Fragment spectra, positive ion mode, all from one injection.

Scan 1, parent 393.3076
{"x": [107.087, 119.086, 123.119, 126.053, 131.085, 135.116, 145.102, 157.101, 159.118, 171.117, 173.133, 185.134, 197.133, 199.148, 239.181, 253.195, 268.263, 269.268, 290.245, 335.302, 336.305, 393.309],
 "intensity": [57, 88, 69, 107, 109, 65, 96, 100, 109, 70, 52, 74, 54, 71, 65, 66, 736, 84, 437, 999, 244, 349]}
Best ion formula, uncertain: C21H42N2NaO3+. This scan alone may not settle the call. RT = 12.1 min Collision energy 15.
Peaks:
393.309 C21H42N2NaO3+ precursor
290.245 C17H33NNaO+
268.263 C17H34NO+
199.148 C15H19+
197.133 C15H17+
185.134 C14H17+
173.133 C13H17+
171.117 C13H15+
159.118 C12H15+
157.101 C12H13+
145.102 C11H13+
135.116 C10H15+
131.085 C10H11+
126.053 C4H9NNaO2+
119.086 C9H11+

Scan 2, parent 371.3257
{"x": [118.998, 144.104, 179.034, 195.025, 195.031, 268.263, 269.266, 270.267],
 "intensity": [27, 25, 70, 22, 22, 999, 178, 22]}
Best ion formula, uncertain: C21H43N2O3+. Class: Carboxylic acids and derivatives. This ion alone may not settle the call. RT = 12.1 min Collision energy 15.
Peaks:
268.263 C17H34NO+

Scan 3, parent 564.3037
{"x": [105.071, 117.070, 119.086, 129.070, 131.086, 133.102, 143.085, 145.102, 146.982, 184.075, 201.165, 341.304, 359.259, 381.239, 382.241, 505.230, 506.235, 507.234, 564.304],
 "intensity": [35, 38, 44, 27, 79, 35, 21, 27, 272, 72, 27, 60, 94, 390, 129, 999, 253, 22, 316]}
Ion formula C28H48NNaO7P+; adduct and structure open. RT = 12.2 min Collision energy 15.

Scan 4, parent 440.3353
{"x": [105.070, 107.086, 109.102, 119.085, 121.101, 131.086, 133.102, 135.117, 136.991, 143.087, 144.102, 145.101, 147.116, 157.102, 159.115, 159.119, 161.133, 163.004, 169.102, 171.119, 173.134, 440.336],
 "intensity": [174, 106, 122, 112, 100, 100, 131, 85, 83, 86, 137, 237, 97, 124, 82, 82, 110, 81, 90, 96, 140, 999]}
Best ion formula, uncertain: C25H46NO5+. RT = 12.0 min Collision energy 15.
Peaks:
440.336 C25H46NO5+ precursor
173.134 C13H17+
169.102 C13H13+
161.133 C12H17+
157.102 C12H13+
145.101 C11H13+
144.102 C7H14NO2+
135.117 C10H15+
133.102 C10H13+
131.086 C10H11+
121.101 C9H13+
119.085 C9H11+
109.102 C8H13+
107.086 C8H11+
105.070 C8H9+

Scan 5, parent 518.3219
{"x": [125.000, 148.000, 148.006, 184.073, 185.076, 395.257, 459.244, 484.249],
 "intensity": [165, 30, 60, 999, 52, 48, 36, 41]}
Probably LPC 18:3, C26H48NO7P, as [M+H]+. RT = 12.2 min Collision energy 15.
Peaks:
395.257 C19H40O6P+
184.073 C5H15NO4P+
125.000 C2H6O4P+

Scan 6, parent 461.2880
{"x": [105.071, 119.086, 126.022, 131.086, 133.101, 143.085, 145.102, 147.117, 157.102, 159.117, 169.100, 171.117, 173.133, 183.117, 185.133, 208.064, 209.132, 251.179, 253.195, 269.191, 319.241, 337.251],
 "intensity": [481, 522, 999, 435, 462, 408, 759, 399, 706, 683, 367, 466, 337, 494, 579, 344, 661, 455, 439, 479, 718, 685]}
Best ion formula, uncertain: C27H41O6+. The call may need more than this one scan. RT = 11.9 min Collision energy 15.
Peaks:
319.241 C24H31+
269.191 C19H25O+
253.195 C19H25+
251.179 C19H23+
185.133 C14H17+
183.117 C14H15+
173.133 C13H17+
171.117 C13H15+
159.117 C12H15+
157.102 C12H13+
147.117 C11H15+
145.102 C11H13+
143.085 C11H11+
133.101 C10H13+
131.086 C10H11+
119.086 C9H11+
105.071 C8H9+

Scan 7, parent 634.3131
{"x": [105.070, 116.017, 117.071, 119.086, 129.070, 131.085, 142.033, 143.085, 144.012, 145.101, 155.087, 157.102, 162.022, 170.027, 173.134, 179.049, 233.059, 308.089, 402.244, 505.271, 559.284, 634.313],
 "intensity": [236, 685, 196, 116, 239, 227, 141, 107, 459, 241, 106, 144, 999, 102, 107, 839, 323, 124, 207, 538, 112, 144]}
Best ion formula, uncertain: C32H48N3O8S+. RT = 12.0 min Collision energy 15.
Peaks:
634.313 C32H48N3O8S+ precursor
559.284 C30H43N2O6S+
505.271 C30H37N2O5+
308.089 C13H14N3O6+
170.027 C7H8NO2S+
162.022 C5H8NO3S+
157.102 C12H13+
145.101 C11H13+
144.012 C5H6NO2S+
142.033 C6H8NOS+
131.085 C10H11+
129.070 C10H9+
119.086 C9H11+
117.071 C9H9+
116.017 C4H6NOS+
105.070 C8H9+

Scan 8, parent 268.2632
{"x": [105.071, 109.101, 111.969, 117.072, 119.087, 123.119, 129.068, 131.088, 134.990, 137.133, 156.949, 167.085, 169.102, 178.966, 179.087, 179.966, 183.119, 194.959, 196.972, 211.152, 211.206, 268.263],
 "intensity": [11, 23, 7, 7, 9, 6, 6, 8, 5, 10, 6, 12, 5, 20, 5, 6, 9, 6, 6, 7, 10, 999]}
Ion formula C17H34NO+; adduct and structure open. This scan alone may not settle the call. RT = 12.1 min Collision energy 15.

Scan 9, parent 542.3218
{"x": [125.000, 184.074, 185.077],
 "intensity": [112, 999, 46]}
Probably LPC 20:5, C28H48NO7P, as [M+H]+. RT = 12.2 min Collision energy 15.
Peaks:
184.074 C5H15NO4P+
125.000 C2H6O4P+

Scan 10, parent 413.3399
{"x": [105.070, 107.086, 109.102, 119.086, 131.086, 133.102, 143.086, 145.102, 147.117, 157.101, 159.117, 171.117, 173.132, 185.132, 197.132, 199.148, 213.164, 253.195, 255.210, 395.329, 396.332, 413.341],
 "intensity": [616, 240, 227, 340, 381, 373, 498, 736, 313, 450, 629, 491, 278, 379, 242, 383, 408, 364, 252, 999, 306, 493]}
Ion formula C28H45O2+; adduct and structure open. RT = 11.9 min Collision energy 15.
Peaks:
413.341 C28H45O2+ precursor
253.195 C19H25+
213.164 C16H21+
199.148 C15H19+
185.132 C14H17+
173.132 C13H17+
171.117 C13H15+
159.117 C12H15+
157.101 C12H13+
147.117 C11H15+
145.102 C11H13+
143.086 C11H11+
133.102 C10H13+
131.086 C10H11+
119.086 C9H11+
109.102 C8H13+
107.086 C8H11+
105.070 C8H9+

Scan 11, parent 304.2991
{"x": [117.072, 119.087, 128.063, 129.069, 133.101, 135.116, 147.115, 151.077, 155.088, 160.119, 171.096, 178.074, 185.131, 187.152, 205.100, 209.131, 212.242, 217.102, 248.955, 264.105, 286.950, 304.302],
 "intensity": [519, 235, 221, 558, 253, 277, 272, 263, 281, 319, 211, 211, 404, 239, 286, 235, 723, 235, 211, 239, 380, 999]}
Low-mass fragments fit 133.101 C10H13+. No confident formula. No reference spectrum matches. RT = 12.2 min Collision energy 15.

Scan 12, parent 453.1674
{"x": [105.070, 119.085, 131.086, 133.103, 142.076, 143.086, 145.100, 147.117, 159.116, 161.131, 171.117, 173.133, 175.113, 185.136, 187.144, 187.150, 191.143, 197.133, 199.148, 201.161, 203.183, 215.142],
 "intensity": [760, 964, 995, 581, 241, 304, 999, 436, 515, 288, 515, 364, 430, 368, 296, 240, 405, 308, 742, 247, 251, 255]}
Low-mass fragments fit 173.133 C13H17+, 171.117 C13H15+, 147.117 C11H15+, 143.086 C11H11+, 131.086 C10H11+, 105.070 C8H9+. No confident formula. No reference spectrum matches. RT = 12.1 min Collision energy 15.

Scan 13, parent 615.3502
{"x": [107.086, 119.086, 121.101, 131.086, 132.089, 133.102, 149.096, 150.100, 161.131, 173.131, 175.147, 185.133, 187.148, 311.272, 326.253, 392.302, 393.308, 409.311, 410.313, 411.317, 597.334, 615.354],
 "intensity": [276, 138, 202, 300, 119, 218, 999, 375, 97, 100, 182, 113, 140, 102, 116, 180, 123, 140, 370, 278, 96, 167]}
Low-mass fragments fit 149.096 C10H13O+, 131.086 C10H11+, 121.101 C9H13+, 119.086 C9H11+, 107.086 C8H11+. No confident formula. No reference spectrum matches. RT = 11.9 min Collision energy 15.

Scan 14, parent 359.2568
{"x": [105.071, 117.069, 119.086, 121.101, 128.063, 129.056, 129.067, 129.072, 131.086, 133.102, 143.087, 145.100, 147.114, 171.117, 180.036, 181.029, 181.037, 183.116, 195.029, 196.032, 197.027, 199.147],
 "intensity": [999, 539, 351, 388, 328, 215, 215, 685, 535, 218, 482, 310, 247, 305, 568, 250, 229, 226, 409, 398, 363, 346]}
Ion formula C23H35O3+; adduct and structure open. This scan alone may not settle the call. RT = 12.2 min Collision energy 15.

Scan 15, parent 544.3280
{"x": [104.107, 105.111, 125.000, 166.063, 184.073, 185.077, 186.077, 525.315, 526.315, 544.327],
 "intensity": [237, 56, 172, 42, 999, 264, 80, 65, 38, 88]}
Best ion formula, uncertain: C28H49NO7P+. The selected precursor is its M+2 isotope peak. RT = 12.3 min Collision energy 15.

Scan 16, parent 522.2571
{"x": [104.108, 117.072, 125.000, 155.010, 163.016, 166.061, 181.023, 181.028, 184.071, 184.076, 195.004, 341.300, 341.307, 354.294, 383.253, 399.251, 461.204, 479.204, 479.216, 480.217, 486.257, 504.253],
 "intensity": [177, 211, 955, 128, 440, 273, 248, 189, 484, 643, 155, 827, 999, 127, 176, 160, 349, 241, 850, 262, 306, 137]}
Probably LPE 20:5, C25H42NO7P, as [M+Na]+. This ion alone may not settle the call. RT = 12.3 min Collision energy 15.
Peaks:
479.216 C23H37NaO7P+
479.204 C22H35NNaO7P+•
341.307 C21H41O3+
195.004 C3H9NaO6P+
184.076 C12H10NO+
104.108 C5H14NO+

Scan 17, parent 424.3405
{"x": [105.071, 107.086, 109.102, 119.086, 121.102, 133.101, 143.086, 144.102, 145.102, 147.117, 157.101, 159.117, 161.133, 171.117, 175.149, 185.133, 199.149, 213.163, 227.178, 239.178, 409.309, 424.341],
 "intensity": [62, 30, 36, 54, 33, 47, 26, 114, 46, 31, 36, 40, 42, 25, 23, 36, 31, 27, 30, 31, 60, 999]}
Ion formula C25H46NO4+; adduct and structure open. Class: Fatty Acyls. This scan alone may not settle the call. RT = 12.4 min Collision energy 15.
Peaks:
424.341 C25H46NO4+ precursor
213.163 C16H21+
199.149 C15H19+
185.133 C14H17+
175.149 C13H19+
171.117 C13H15+
161.133 C12H17+
159.117 C12H15+
157.101 C12H13+
147.117 C11H15+
145.102 C11H13+
144.102 C7H14NO2+
143.086 C11H11+
133.101 C10H13+
121.102 C9H13+
119.086 C9H11+
109.102 C8H13+
107.086 C8H11+
105.071 C8H9+

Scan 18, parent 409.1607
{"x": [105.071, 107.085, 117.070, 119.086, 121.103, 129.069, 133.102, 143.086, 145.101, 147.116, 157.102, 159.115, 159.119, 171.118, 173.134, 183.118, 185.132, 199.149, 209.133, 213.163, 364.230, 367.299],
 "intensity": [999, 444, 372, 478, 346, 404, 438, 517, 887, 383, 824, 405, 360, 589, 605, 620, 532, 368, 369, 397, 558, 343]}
Best ion formula, uncertain: C22H26NaO6+. RT = 11.7 min Collision energy 15.
Peaks:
213.163 C16H21+
209.133 C16H17+
199.149 C15H19+
185.132 C14H17+
183.118 C14H15+
173.134 C13H17+
171.118 C13H15+
157.102 C12H13+
147.116 C11H15+
145.101 C11H13+
143.086 C11H11+
133.102 C10H13+
119.086 C9H11+
117.070 C9H9+
107.085 C8H11+
105.071 C8H9+

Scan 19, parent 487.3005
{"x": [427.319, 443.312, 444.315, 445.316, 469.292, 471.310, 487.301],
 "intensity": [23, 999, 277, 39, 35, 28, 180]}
Ion formula C27H44NaO6+; adduct and structure open. This ion alone may not settle the call. RT = 11.8 min Collision energy 15.

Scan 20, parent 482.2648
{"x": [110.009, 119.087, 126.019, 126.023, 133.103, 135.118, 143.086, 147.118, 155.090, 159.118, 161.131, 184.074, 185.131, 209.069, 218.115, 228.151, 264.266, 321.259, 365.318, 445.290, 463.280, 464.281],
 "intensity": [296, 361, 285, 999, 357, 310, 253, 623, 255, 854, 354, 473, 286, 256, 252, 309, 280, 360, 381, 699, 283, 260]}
Best ion formula, uncertain: C25H41NO6P+. This ion alone may not settle the call. RT = 12.3 min Collision energy 15.

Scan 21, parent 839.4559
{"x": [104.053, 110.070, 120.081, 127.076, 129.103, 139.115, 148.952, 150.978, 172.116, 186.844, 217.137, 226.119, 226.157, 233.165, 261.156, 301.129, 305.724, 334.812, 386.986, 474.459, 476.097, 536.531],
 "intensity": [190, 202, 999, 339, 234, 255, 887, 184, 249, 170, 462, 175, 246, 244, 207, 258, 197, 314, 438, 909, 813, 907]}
Low-mass fragments fit 129.103 C6H13N2O+, 127.076 C7H11O2+, 120.081 C8H10N+. No confident formula. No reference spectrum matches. The spectrum may be mixed. RT = 11.8 min Collision energy 15.

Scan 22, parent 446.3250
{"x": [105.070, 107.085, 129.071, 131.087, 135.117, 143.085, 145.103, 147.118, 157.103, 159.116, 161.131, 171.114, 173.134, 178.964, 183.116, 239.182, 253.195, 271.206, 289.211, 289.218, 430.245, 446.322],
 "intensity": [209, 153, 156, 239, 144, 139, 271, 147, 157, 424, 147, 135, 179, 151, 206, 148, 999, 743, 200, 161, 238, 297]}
Best ion formula, uncertain: C27H44NO4+. This scan alone may not settle the call. RT = 12.2 min Collision energy 15.

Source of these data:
Mass spectrometer: Waters SYNAPT G2-S
